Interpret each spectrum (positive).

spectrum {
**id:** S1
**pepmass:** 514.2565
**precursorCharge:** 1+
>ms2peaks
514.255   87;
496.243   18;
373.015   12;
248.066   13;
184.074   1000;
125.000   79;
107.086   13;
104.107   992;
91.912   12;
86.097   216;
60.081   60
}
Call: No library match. Formula candidates: C25H41NO8P+ (score 0.86, explains 90%); C30H37NNaO5+ (score 0.09, explains 90%). Top candidate: [M+H]+ of C25H40NO8P. Assuming C25H41NO8P+: fragments: 184.074 C5H15NO4P+, 125.000 C2H6O4P+, 104.107 C5H14NO+, 86.097 C5H12N+, 60.081 C3H10N+. tR 261 s.

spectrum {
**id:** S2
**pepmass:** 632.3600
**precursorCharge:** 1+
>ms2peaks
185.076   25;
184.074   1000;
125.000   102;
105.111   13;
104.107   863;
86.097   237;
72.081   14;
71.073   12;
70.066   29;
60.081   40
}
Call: Ion formula probably C31H55NO10P+. tR 261 s.
Peak assignments: 184.074 C5H15NO4P+; 125.000 C2H6O4P+; 104.107 C5H14NO+; 86.097 C5H12N+

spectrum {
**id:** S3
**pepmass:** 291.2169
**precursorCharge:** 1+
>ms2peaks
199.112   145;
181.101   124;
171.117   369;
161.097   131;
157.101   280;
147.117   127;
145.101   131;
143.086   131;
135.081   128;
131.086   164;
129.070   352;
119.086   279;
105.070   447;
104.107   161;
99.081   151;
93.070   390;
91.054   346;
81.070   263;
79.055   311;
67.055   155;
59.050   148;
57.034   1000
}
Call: Likely formula C15H30O5 ([M+H]+, ion C15H31O5+). A better scan would help confirm this. Estimated probability 0.89. tR 262 s.
Ranked candidates for C15H30O5 [M+H]+: 30% C=CCOCC(C)OCC(C)OCC(C)OCC(C)O; 11% 2-[2-[2-(2-prop-2-enoxypropoxy)propoxy]propoxy]propan-1-ol, C=CCOC(C)COC(C)COC(C)COC(C)CO; 59% something else
Peak assignments: 157.101 C12H13+; 147.117 C11H15+; 145.101 C11H13+; 143.086 C11H11+; 135.081 C9H11O+; 131.086 C10H11+; 129.070 C10H9+; 119.086 C9H11+; 105.070 C8H9+; 99.081 C6H11O+; 93.070 C7H9+; 91.054 C7H7+; 81.070 C6H9+; 79.055 C6H7+; 67.055 C5H7+; 59.050 C3H7O+; 57.034 C3H5O+

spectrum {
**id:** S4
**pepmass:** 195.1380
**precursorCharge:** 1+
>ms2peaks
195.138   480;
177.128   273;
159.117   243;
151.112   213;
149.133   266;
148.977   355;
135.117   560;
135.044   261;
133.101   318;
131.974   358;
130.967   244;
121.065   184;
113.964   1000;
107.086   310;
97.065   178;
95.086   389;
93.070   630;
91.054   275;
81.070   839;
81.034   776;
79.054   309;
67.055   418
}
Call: Likely formula C12H18O2 ([M+H]+, ion C12H19O2+). Estimated probability 0.92. tR 262 s.
Peak assignments: 195.138 C12H19O2+ precursor; 177.128 C12H17O+; 159.117 C12H15+; 151.112 C10H15O+; 149.133 C11H17+; 135.117 C10H15+; 133.101 C10H13+; 121.065 C8H9O+; 107.086 C8H11+; 97.065 C6H9O+; 95.086 C7H11+; 93.070 C7H9+; 91.054 C7H7+; 81.070 C6H9+; 81.034 C5H5O+; 79.054 C6H7+; 67.055 C5H7+

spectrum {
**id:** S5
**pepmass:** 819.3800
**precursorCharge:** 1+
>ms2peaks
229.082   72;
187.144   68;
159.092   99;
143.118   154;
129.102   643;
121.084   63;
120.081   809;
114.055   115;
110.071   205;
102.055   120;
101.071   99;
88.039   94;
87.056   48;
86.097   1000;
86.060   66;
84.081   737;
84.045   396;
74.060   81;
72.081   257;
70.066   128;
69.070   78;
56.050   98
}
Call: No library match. No confident formula. Low-mass fragments fit 159.092 C10H11N2+, 143.118 C7H15N2O+, 129.102 C6H13N2O+, 120.081 C8H10N+, 114.055 C5H8NO2+, 110.071 C5H8N3+, 102.055 C4H8NO2+, 101.071 C4H9N2O+, 88.039 C3H6NO2+, 86.097 C5H12N+, 86.060 C4H8NO+, 84.081 C5H10N+, 84.045 C4H6NO+, 74.060 C3H8NO+, 72.081 C4H10N+, 70.066 C4H8N+, 69.070 C5H9+, 56.050 C3H6N+. Possible markers: 120.081 (phenylalanine immonium), 110.071 (histidine immonium), 86.097 (leucine or isoleucine immonium). tR 262 s.

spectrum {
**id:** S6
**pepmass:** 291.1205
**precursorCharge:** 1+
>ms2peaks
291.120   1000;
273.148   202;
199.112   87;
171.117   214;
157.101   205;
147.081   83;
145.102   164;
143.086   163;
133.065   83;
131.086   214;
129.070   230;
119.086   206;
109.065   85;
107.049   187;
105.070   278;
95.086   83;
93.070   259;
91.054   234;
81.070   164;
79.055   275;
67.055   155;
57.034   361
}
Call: Likely formula C14H20O5 ([M+Na]+, ion C14H20NaO5+). Estimated probability 0.82. tR 263 s.
Peak assignments: 291.120 C14H20NaO5+ precursor; 199.112 C14H15O+; 171.117 C13H15+; 157.101 C12H13+; 147.081 C10H11O+; 145.102 C11H13+; 143.086 C11H11+; 133.065 C9H9O+; 131.086 C10H11+; 129.070 C10H9+; 119.086 C9H11+; 109.065 C7H9O+; 107.049 C7H7O+; 105.070 C8H9+; 95.086 C7H11+; 93.070 C7H9+; 91.054 C7H7+; 81.070 C6H9+; 79.055 C6H7+; 67.055 C5H7+; 57.034 C3H5O+

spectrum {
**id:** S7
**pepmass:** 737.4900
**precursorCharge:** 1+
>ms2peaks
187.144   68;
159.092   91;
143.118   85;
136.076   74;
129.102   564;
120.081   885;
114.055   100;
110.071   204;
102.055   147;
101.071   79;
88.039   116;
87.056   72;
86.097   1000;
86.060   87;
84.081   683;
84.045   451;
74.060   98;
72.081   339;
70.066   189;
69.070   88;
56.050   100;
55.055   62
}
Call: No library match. No confident formula. Low-mass fragments fit 159.092 C10H11N2+, 143.118 C7H15N2O+, 129.102 C6H13N2O+, 120.081 C8H10N+, 114.055 C5H8NO2+, 110.071 C5H8N3+, 102.055 C4H8NO2+, 101.071 C4H9N2O+, 88.039 C3H6NO2+, 87.056 C3H7N2O+, 86.097 C5H12N+, 86.060 C4H8NO+, 84.081 C5H10N+, 84.045 C4H6NO+, 74.060 C3H8NO+, 72.081 C4H10N+, 70.066 C4H8N+, 69.070 C5H9+, 56.050 C3H6N+, 55.055 C4H7+. Possible markers: 120.081 (phenylalanine immonium), 110.071 (histidine immonium), 84.081 (lysine or pipecolate immonium). tR 264 s.

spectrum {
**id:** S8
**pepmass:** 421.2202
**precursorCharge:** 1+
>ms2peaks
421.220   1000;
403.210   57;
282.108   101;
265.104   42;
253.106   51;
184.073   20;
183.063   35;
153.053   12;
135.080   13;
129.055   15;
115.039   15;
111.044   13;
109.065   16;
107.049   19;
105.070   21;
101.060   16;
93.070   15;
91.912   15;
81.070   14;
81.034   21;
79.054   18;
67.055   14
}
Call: Ion formula probably C21H34NaO7+. Estimated probability 0.57. tR 264 s.
Peak assignments: 421.220 C21H34NaO7+ precursor; 403.210 C21H32NaO6+; 253.106 C11H18NaO5+; 184.073 C9H12O4+•; 183.063 C7H12NaO4+; 153.053 C6H10NaO3+; 135.080 C9H11O+; 129.055 C6H9O3+; 115.039 C5H7O3+; 111.044 C6H7O2+; 109.065 C7H9O+; 107.049 C7H7O+; 105.070 C8H9+; 101.060 C5H9O2+; 93.070 C7H9+; 81.070 C6H9+; 81.034 C5H5O+; 79.054 C6H7+; 67.055 C5H7+

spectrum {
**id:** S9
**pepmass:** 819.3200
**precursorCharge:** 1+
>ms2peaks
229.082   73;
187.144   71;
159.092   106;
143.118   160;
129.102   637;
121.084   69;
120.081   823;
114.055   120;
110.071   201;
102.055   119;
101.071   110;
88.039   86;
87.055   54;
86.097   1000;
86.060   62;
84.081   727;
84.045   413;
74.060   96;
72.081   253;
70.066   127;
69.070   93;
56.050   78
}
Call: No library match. No confident formula. Low-mass fragments fit 159.092 C10H11N2+, 143.118 C7H15N2O+, 129.102 C6H13N2O+, 120.081 C8H10N+, 114.055 C5H8NO2+, 110.071 C5H8N3+, 102.055 C4H8NO2+, 101.071 C4H9N2O+, 88.039 C3H6NO2+, 87.055 C3H7N2O+, 86.097 C5H12N+, 86.060 C4H8NO+, 84.081 C5H10N+, 84.045 C4H6NO+, 74.060 C3H8NO+, 72.081 C4H10N+, 70.066 C4H8N+, 69.070 C5H9+, 56.050 C3H6N+. Possible markers: 120.081 (phenylalanine immonium), 110.071 (histidine immonium), 84.081 (lysine or pipecolate immonium). tR 265 s.

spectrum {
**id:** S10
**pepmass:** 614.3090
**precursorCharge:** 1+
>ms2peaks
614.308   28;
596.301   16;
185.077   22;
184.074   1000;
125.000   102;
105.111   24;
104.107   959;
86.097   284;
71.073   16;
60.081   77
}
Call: Ion formula probably C30H49NO10P+. Estimated probability 0.90. tR 265 s.
Peak assignments: 614.308 C30H49NO10P+ precursor; 184.074 C5H15NO4P+; 125.000 C2H6O4P+; 104.107 C5H14NO+; 86.097 C5H12N+; 60.081 C3H10N+

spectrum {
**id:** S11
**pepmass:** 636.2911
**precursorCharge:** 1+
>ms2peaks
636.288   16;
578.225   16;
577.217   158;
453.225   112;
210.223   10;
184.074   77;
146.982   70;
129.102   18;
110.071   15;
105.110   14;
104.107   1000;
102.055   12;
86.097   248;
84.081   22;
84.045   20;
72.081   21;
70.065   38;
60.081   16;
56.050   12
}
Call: Ion formula probably C30H48NNaO10P+. Likely class: Glycerophospholipids. Another ion of the same compound would help confirm this. Estimated probability 0.88. tR 266 s.
Peak assignments: 636.288 C30H48NNaO10P+ precursor; 577.217 C27H39NaO10P+; 146.982 C2H5NaO4P+; 104.107 C5H14NO+; 86.097 C5H12N+

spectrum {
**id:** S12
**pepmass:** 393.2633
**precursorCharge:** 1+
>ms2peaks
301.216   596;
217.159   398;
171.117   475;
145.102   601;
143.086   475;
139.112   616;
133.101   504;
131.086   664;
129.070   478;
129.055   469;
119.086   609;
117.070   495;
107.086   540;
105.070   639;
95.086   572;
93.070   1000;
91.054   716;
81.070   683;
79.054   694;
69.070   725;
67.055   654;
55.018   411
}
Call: A weak lead: MG 20:5;O, C23H36O5, [M+H]+. Estimated probability 0.70. tR 266 s.
Peak assignments: 301.216 C20H29O2+; 217.159 C15H21O+; 171.117 C13H15+; 145.102 C11H13+; 143.086 C11H11+; 139.112 C9H15O+; 133.101 C10H13+; 131.086 C10H11+; 129.070 C10H9+; 129.055 C6H9O3+; 119.086 C9H11+; 117.070 C9H9+; 107.086 C8H11+; 105.070 C8H9+; 95.086 C7H11+; 93.070 C7H9+; 91.054 C7H7+; 81.070 C6H9+; 79.054 C6H7+; 69.070 C5H9+; 67.055 C5H7+; 55.018 C3H3O+

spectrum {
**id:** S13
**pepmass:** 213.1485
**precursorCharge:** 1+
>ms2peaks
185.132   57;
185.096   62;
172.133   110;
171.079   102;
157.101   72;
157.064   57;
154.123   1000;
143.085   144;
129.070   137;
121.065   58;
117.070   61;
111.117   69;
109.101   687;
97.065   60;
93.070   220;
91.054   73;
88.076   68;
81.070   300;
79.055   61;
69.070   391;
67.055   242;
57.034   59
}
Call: The ion is C12H21O3+. Estimated probability 0.99. tR 267 s.
Peak assignments: 143.085 C11H11+; 129.070 C10H9+; 117.070 C9H9+; 111.117 C8H15+; 109.101 C8H13+; 97.065 C6H9O+; 93.070 C7H9+; 91.054 C7H7+; 81.070 C6H9+; 79.055 C6H7+; 69.070 C5H9+; 67.055 C5H7+; 57.034 C3H5O+

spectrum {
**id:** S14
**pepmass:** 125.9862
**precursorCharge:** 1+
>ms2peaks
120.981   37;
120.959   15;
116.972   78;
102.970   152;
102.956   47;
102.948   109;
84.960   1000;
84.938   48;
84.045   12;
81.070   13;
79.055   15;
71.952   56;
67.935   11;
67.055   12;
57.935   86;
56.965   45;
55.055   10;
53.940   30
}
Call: Likely inorganic or metal-containing ion. Estimated probability 0.80. tR 267 s.

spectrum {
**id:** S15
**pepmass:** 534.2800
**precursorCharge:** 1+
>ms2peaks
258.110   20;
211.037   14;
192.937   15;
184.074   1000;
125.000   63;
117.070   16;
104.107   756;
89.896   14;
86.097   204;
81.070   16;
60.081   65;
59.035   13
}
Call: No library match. No confident formula. Low-mass fragments fit 104.107 C5H14NO+, 86.097 C5H12N+, 60.081 C3H10N+. Possible markers: 104.107 (choline). tR 268 s.

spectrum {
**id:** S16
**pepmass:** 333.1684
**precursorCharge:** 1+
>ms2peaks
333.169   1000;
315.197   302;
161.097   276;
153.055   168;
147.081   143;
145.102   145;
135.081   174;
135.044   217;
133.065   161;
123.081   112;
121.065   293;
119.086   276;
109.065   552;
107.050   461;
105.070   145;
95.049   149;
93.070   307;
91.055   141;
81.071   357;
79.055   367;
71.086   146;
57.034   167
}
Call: Ion formula probably C19H25O5+. Another ion of the same compound would help confirm this. Estimated probability 0.87. tR 269 s.
Peak assignments: 333.169 C19H25O5+ precursor; 161.097 C11H13O+; 153.055 C8H9O3+; 147.081 C10H11O+; 145.102 C11H13+; 135.081 C9H11O+; 135.044 C8H7O2+; 133.065 C9H9O+; 123.081 C8H11O+; 121.065 C8H9O+; 119.086 C9H11+; 109.065 C7H9O+; 107.050 C7H7O+; 105.070 C8H9+; 95.049 C6H7O+; 93.070 C7H9+; 91.055 C7H7+; 81.071 C6H9+; 79.055 C6H7+; 71.086 C5H11+; 57.034 C3H5O+

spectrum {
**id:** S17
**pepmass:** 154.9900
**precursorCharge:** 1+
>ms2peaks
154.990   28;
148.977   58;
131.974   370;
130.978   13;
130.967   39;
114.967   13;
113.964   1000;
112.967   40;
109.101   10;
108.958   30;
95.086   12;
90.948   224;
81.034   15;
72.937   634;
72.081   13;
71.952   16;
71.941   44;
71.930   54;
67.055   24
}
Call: Likely inorganic or metal-containing ion. Estimated probability 0.80. tR 269 s.

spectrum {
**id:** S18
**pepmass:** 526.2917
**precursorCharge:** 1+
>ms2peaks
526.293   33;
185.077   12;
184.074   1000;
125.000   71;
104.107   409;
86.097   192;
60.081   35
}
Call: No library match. Formula candidates: C27H45NO7P+ (score 0.40, explains 96%). Low-mass fragments fit 104.107 C5H14NO+, 86.097 C5H12N+. Possible markers: 104.107 (choline). tR 272 s.

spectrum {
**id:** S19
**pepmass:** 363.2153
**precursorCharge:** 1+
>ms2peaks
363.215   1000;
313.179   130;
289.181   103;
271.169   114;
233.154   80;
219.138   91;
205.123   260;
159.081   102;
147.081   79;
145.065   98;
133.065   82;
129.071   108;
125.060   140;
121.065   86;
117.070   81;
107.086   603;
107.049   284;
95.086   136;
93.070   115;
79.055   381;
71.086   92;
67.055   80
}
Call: Ion formula probably C19H32NaO5+. This spectrum alone may not be enough to confirm it. Estimated probability 0.63. tR 273 s.
Peak assignments: 363.215 C19H32NaO5+ precursor; 289.181 C18H25O3+; 271.169 C18H23O2+; 233.154 C15H21O2+; 219.138 C14H19O2+; 205.123 C13H17O2+; 159.081 C11H11O+; 147.081 C10H11O+; 145.065 C10H9O+; 133.065 C9H9O+; 129.071 C10H9+; 125.060 C7H9O2+; 121.065 C8H9O+; 117.070 C9H9+; 107.086 C8H11+; 107.049 C7H7O+; 95.086 C7H11+; 93.070 C7H9+; 79.055 C6H7+; 71.086 C5H11+; 67.055 C5H7+

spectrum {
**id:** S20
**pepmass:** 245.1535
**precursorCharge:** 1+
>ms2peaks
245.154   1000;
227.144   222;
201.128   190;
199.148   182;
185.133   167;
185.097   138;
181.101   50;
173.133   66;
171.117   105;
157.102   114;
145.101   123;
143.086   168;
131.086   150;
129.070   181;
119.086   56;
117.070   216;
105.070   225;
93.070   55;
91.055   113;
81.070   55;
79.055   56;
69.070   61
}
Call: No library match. No confident formula. Mass differences fit H2O to 227.144, CH2O2 to 199.148, C2H4O2 to 185.133. Low-mass fragments fit 173.133 C13H17+, 171.117 C13H15+, 157.102 C12H13+, 145.101 C11H13+, 143.086 C11H11+, 131.086 C10H11+, 129.070 C10H9+, 119.086 C9H11+, 117.070 C9H9+, 105.070 C8H9+, 93.070 C7H9+, 91.055 C7H7+, 81.070 C6H9+, 79.055 C6H7+, 69.070 C5H9+. Possible markers: 91.055 (benzyl or tropylium). tR 273 s.

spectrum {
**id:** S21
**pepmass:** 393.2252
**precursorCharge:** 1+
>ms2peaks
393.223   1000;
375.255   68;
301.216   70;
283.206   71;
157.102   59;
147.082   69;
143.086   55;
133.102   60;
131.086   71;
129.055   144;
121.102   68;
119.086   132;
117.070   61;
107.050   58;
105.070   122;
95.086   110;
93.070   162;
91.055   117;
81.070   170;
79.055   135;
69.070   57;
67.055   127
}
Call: Ion formula probably C20H34NaO6+. Estimated probability 0.53. tR 275 s.
Peak assignments: 393.223 C20H34NaO6+ precursor; 301.216 C20H29O2+; 157.102 C12H13+; 147.082 C10H11O+; 143.086 C11H11+; 133.102 C10H13+; 131.086 C10H11+; 129.055 C6H9O3+; 121.102 C9H13+; 119.086 C9H11+; 117.070 C9H9+; 107.050 C7H7O+; 105.070 C8H9+; 95.086 C7H11+; 93.070 C7H9+; 91.055 C7H7+; 81.070 C6H9+; 79.055 C6H7+; 69.070 C5H9+; 67.055 C5H7+

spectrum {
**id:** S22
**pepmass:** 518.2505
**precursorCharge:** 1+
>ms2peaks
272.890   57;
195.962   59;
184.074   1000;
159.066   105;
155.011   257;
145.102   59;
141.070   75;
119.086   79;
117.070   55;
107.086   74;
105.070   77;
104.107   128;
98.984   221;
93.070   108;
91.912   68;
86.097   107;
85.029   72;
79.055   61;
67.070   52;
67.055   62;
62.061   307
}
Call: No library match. Formula candidates: C24H41NO9P+ (score 0.57, explains 89%). Top candidate: [M+H]+ of C24H40NO9P. Assuming C24H41NO9P+: fragments: 184.074 C5H15NO4P+, 159.066 C7H11O4+, 155.011 C3H8O5P+, 145.102 C11H13+, 141.070 C11H9+, 119.086 C9H11+, 117.070 C9H9+, 107.086 C8H11+, 105.070 C8H9+, 104.107 C5H14NO+, 98.984 H4O4P+, 93.070 C7H9+, 86.097 C5H12N+, 85.029 C4H5O2+, 79.055 C6H7+, 67.055 C5H7+, 62.061 C2H8NO+. tR 275 s.

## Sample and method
Sample origin: Mus musculus
MS platform: Q Exactive
Preparation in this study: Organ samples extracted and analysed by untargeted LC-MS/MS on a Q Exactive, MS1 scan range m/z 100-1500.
Sample metadata: material: heart; sex: female
Title: ABX 3D Mouse Plates 22-28
